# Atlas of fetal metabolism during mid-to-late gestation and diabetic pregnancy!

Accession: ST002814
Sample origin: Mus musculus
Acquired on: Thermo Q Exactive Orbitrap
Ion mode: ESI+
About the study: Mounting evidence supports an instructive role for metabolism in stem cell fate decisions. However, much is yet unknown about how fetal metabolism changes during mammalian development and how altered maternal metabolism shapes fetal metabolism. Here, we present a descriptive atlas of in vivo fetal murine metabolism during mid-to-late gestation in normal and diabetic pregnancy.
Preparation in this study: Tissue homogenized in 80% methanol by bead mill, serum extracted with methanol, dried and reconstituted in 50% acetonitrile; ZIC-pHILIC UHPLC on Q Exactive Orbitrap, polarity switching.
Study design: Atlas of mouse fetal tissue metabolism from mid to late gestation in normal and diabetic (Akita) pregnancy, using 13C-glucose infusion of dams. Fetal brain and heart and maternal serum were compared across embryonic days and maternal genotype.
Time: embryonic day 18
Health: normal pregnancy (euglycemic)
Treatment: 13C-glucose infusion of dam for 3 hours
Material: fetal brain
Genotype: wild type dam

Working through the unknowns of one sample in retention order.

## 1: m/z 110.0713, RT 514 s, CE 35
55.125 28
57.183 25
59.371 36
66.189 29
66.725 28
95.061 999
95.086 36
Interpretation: Tentative composition C5H8N3+. This scan alone may not settle the call.

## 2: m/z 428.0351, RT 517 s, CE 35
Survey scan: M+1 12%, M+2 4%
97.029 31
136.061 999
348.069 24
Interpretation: Tentatively Adenosine 5'-diphosphate, Nc1ncnc2c1ncn2C1OC(COP(=O)(O)OP(=O)(O)O)C(O)C1O (C10H15N5O10P2, [M+H]+). (p = 0.69).
Structure candidates for C10H15N5O10P2 [M+H]+, most likely first: Adenosine 5'-diphosphate, Nc1ncnc2c1ncn2C1OC(COP(=O)(O)OP(=O)(O)O)C(O)C1O (0.69); Adenosine 3',5'-diphosphate, Nc1ncnc2c1ncn2C1OC(COP(=O)(O)O)C(OP(=O)(O)O)C1O (0.05); not listed (0.26)

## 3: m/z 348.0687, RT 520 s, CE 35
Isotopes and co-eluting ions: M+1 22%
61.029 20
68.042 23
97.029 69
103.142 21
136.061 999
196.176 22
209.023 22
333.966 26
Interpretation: Tentatively adenosine 5'-monophosphate, Nc1ncnc2c1ncn2C1OC(COP(=O)(O)O)C(O)C1O (C10H14N5O7P, [M+H]+). (p = 0.55).
Structure candidates for C10H14N5O7P [M+H]+, most likely first: adenosine 5'-monophosphate, Nc1ncnc2c1ncn2C1OC(COP(=O)(O)O)C(O)C1O (0.55); 2'-Adenylic acid, Nc1ncnc2c1ncn2C1OC(CO)C(O)C1OP(=O)(O)O (0.08); not listed (0.37)
Fragment ions: 97.029 = C5H5O2+

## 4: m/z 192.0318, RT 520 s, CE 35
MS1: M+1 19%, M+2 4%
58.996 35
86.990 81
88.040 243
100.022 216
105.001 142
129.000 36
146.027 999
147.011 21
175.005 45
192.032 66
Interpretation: Tentatively 2-methyl-1,3-thiazolidine-2,4-dicarboxylic acid, CC1(C(=O)O)NC(C(=O)O)CS1 (C6H9NO4S, [M+H]+). Class: Carboxylic acids and derivatives. (p = 0.50).
Structure candidates for C6H9NO4S [M+H]+, most likely first: 2-methyl-1,3-thiazolidine-2,4-dicarboxylic acid, CC1(C(=O)O)NC(C(=O)O)CS1 (0.50); 2-(carboxymethyl)-1,3-thiazolidine-4-carboxylic acid, O=C(O)CC1NC(C(=O)O)CS1 (0.08); 2-methyl-1,3-thiazolidine-2,5-dicarboxylic acid, CC1(C(=O)O)NCC(C(=O)O)S1 (0.05); thiomorpholine-3,5-dicarboxylic acid, O=C(O)C1CSCC(C(=O)O)N1 (0.04); not listed (0.33)
Fragment ions: 86.990 = C3H3OS+; 88.040 = C3H6NO2+; 100.022 = C4H6NS+ (C2H4O4 lost); 105.001 = C3H5O2S+ (C3H5NO2 lost); 146.027 = C5H8NO2S+ (CH2O2 lost); 175.005 = C6H7O4S+ (NH3 lost); 192.032 = C6H10NO4S+ precursor

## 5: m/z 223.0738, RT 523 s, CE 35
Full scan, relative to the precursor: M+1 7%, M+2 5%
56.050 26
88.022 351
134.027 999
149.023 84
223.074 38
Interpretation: Likely Cystathionine, NC(CCSCC(N)C(=O)O)C(=O)O (C7H14N2O4S, [M+H]+). Class: Carboxylic acids and derivatives. (p = 0.88).
Structure candidates for C7H14N2O4S [M+H]+, most likely first: Cystathionine, NC(CCSCC(N)C(=O)O)C(=O)O (0.88); not listed (0.12)
Fragment ions: 88.022 = C3H6NS+; 134.027 = C4H8NO2S+ (C3H7NO2 lost); 223.074 = C7H15N2O4S+ precursor

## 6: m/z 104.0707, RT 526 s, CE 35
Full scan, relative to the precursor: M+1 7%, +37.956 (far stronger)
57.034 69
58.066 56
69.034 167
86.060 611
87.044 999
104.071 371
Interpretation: Likely gamma-Aminobutyric acid, NCCCC(=O)O (C4H9NO2, [M+H]+). (p = 0.75).
Structure candidates for C4H9NO2 [M+H]+, most likely first: gamma-Aminobutyric acid, NCCCC(=O)O (0.75); not listed (0.25)
Fragment ions: 57.034 = C3H5O+ (CH5NO lost); 58.066 = C3H8N+ (CH2O2 lost); 69.034 = C4H5O+ (H2O + NH3 lost); 86.060 = C4H8NO+ (H2O lost); 87.044 = C4H7O2+ (NH3 lost); 104.071 = C4H10NO2+ precursor

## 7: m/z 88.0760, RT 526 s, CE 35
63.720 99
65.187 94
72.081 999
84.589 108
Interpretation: The ion is C4H10NO+. This scan alone may not settle the call.

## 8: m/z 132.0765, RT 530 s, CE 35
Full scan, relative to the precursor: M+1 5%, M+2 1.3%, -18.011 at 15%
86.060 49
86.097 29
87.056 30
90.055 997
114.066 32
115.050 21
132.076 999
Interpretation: Tentatively Creatine, CN(CC(=O)O)C(=N)N (C4H9N3O2, [M+H]+). Class: Carboxylic acids and derivatives. (p = 0.68).
Structure candidates for C4H9N3O2 [M+H]+, most likely first: Creatine, CN(CC(=O)O)C(=N)N (0.68); not listed (0.32)
Fragment ions: 90.055 = C3H8NO2+ (CH2N2 lost); 132.076 = C4H10N3O2+ precursor

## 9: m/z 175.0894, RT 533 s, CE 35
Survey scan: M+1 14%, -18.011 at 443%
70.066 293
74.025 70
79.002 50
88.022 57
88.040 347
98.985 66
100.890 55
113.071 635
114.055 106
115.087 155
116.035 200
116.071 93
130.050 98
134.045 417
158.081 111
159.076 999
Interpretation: Fragments with one fitting formula: 115.087 C5H11N2O+, 113.071 C5H9N2O+, 70.066 C4H8N+. Commonly read as 70.066 (proline immonium), though other structures fit. No confident formula. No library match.

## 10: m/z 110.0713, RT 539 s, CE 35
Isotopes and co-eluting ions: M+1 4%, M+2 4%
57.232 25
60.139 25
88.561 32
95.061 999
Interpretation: The ion is C5H8N3+. This scan alone may not settle the call.

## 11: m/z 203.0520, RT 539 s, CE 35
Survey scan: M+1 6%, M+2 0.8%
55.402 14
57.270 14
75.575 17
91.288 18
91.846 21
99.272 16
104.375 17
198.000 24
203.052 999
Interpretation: Tentative composition C6H12NaO6+. Another ion of the same compound would help confirm this.

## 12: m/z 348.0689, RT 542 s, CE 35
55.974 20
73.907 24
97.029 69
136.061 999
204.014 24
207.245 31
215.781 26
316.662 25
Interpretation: Tentatively adenosine 5'-monophosphate, Nc1ncnc2c1ncn2C1OC(COP(=O)(O)O)C(O)C1O (C10H14N5O7P, [M+H]+). (p = 0.55).
Structure candidates for C10H14N5O7P [M+H]+, most likely first: adenosine 5'-monophosphate, Nc1ncnc2c1ncn2C1OC(COP(=O)(O)O)C(O)C1O (0.55); 2'-Adenylic acid, Nc1ncnc2c1ncn2C1OC(CO)C(O)C1OP(=O)(O)O (0.11); N=c1ncn(C2OC(COP(=O)(O)O)C(O)C2O)c2nc[nH]c12 (0.04); Alpha-adenosine monophosphate, Nc1ncnc2ncn(C3OC(COP(=O)(O)O)C(O)C3O)c12 (0.04); 3'-AMP, Nc1ncnc2c1ncn2C1OC(CO)C(OP(=O)(O)O)C1O (0.03); not listed (0.23)
Fragment ions: 97.029 = C5H5O2+

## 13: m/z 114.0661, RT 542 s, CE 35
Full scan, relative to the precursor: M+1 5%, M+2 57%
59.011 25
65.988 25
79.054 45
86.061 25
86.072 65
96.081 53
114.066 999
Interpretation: The ion is C4H8N3O+. This scan alone may not settle the call.

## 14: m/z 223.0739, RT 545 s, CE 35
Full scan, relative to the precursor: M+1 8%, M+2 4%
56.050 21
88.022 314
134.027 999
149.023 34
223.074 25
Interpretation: Likely Cystathionine, NC(CCSCC(N)C(=O)O)C(=O)O (C7H14N2O4S, [M+H]+). (p = 0.88).
Structure candidates for C7H14N2O4S [M+H]+, most likely first: Cystathionine, NC(CCSCC(N)C(=O)O)C(=O)O (0.88); not listed (0.12)
Fragment ions: 88.022 = C3H6NS+; 134.027 = C4H8NO2S+ (C3H7NO2 lost); 223.074 = C7H15N2O4S+ precursor

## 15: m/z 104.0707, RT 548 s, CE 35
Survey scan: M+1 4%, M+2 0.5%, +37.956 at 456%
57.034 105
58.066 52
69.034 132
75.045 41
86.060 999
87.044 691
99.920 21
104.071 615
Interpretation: Likely gamma-Aminobutyric acid, NCCCC(=O)O (C4H9NO2, [M+H]+). (p = 0.73).
Structure candidates for C4H9NO2 [M+H]+, most likely first: gamma-Aminobutyric acid, NCCCC(=O)O (0.73); not listed (0.27)
Fragment ions: 57.034 = C3H5O+ (CH5NO lost); 58.066 = C3H8N+ (CH2O2 lost); 69.034 = C4H5O+ (H2O + NH3 lost); 75.045 = C3H7O2+ (CH3N lost); 86.060 = C4H8NO+ (H2O lost); 87.044 = C4H7O2+ (NH3 lost); 104.071 = C4H10NO2+ precursor

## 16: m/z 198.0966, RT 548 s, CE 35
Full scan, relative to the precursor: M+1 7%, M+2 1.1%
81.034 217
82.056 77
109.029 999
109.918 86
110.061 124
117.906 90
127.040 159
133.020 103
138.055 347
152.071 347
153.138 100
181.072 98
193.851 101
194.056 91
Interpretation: Likely myo-Inositol, OC1C(O)C(O)C(O)C(O)C1O or a close isomer (C6H12O6, [M+NH4]+). (p = 0.84).
Structure candidates for C6H12O6 [M+NH4]+, most likely first: myo-Inositol, OC1C(O)C(O)C(O)C(O)C1O (0.84); not listed (0.16)
Fragment ions: 81.034 = C5H5O+; 109.029 = C6H5O2+ (H11NO4 lost); 127.040 = C6H7O3+ (H9NO3 lost); 181.072 = C6H13O6+ (NH3 lost)

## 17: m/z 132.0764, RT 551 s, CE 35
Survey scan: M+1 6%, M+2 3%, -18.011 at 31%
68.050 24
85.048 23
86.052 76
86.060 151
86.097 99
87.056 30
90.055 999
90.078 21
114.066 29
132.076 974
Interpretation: Tentatively Creatine, CN(CC(=O)O)C(=N)N (C4H9N3O2, [M+H]+). Class: Carboxylic acids and derivatives. (p = 0.68).
Structure candidates for C4H9N3O2 [M+H]+, most likely first: Creatine, CN(CC(=O)O)C(=N)N (0.68); not listed (0.32)
Fragment ions: 90.055 = C3H8NO2+ (CH2N2 lost); 132.076 = C4H10N3O2+ precursor

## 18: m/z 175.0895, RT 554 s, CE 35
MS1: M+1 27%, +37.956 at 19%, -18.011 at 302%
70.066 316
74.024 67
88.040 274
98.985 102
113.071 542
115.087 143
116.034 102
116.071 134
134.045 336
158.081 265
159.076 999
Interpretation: Fragments with one fitting formula: 115.087 C5H11N2O+, 113.071 C5H9N2O+, 70.066 C4H8N+. Commonly read as 70.066 (proline immonium), though other structures fit. No confident formula. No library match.

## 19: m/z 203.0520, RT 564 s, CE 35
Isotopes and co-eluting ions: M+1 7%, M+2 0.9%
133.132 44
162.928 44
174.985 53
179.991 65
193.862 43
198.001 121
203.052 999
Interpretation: Tentative composition C6H12NaO6+. Another ion of the same compound would help confirm this.

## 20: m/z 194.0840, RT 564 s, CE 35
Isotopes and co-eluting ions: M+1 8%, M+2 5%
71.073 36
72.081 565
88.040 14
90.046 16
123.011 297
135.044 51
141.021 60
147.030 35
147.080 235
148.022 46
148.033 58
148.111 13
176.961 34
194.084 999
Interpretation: Tentative composition C7H16NO3S+. (p = 0.77).
Fragment ions: 72.081 = C4H10N+; 123.011 = C3H7O3S+ (C4H9N lost); 194.084 = C7H16NO3S+ precursor

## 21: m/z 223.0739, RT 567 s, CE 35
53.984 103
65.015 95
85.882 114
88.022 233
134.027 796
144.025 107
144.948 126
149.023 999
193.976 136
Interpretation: Tentative composition C7H15N2O4S+. The call may need more than this one scan. Much of the strong signal is not assigned to this ion.

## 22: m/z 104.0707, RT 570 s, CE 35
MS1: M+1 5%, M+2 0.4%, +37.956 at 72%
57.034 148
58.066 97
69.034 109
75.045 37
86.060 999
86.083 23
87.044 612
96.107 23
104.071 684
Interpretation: Likely gamma-Aminobutyric acid, NCCCC(=O)O (C4H9NO2, [M+H]+). (p = 0.72).
Structure candidates for C4H9NO2 [M+H]+, most likely first: gamma-Aminobutyric acid, NCCCC(=O)O (0.72); not listed (0.28)
Fragment ions: 57.034 = C3H5O+ (CH5NO lost); 58.066 = C3H8N+ (CH2O2 lost); 69.034 = C4H5O+ (H2O + NH3 lost); 86.060 = C4H8NO+ (H2O lost); 87.044 = C4H7O2+ (NH3 lost); 104.071 = C4H10NO2+ precursor

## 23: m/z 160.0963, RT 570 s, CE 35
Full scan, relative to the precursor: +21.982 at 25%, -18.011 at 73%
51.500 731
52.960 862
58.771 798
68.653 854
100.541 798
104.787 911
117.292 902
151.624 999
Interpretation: The ion is C7H14NO3+. This scan alone may not settle the call. Much of the strong signal is not assigned to this ion.

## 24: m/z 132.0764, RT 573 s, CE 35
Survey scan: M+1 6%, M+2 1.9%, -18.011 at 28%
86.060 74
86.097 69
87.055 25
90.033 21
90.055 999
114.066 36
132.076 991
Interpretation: Tentatively Creatine, CN(CC(=O)O)C(=N)N (C4H9N3O2, [M+H]+). Class: Carboxylic acids and derivatives. (p = 0.68).
Structure candidates for C4H9N3O2 [M+H]+, most likely first: Creatine, CN(CC(=O)O)C(=N)N (0.68); not listed (0.32)
Fragment ions: 90.055 = C3H8NO2+ (CH2N2 lost); 132.076 = C4H10N3O2+ precursor

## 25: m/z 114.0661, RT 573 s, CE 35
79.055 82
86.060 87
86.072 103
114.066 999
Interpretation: Ion C4H8N3O+, likely [M+H]+ of C4H7N3O; structure open. The spectrum may be mixed.
